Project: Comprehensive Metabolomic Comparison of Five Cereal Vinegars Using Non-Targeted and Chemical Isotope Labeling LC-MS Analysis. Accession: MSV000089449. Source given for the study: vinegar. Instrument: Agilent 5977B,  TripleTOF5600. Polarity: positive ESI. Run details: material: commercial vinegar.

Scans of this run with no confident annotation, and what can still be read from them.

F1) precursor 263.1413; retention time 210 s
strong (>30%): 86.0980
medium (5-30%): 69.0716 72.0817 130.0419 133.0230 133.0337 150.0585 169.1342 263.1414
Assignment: Ion formula C11H23N2O3S+; adduct and structure open. A better scan would help confirm this. Some main peaks are unassigned, so the spectrum may be mixed.

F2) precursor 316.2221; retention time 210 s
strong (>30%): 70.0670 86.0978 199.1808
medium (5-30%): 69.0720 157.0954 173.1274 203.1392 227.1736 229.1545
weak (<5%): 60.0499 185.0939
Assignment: Ion formula C15H30N3O4+; adduct and structure open. A better scan would help confirm this.

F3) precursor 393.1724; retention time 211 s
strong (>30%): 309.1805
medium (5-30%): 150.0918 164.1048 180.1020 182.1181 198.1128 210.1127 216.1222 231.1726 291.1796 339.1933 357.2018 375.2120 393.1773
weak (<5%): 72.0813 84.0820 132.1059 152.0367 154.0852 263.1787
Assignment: Likely formula C16H26N4O6 ([M+Na]+, ion C16H26N4NaO6+). This ion alone may not settle the call. Estimated probability 0.81.
Peak assignments: m/z 393.1773 C16H26N4NaO6+ (precursor); m/z 291.1796 C13H24N4NaO2+; m/z 231.1726 C14H24NaO+; m/z 210.1127 C11H16NO3+; m/z 198.1128 C10H16NO3+; m/z 182.1181 C10H16NO2+; m/z 180.1020 C10H14NO2+; m/z 164.1048 C8H15NNaO+; m/z 150.0918 C9H12NO+; m/z 72.0813 C4H10N+
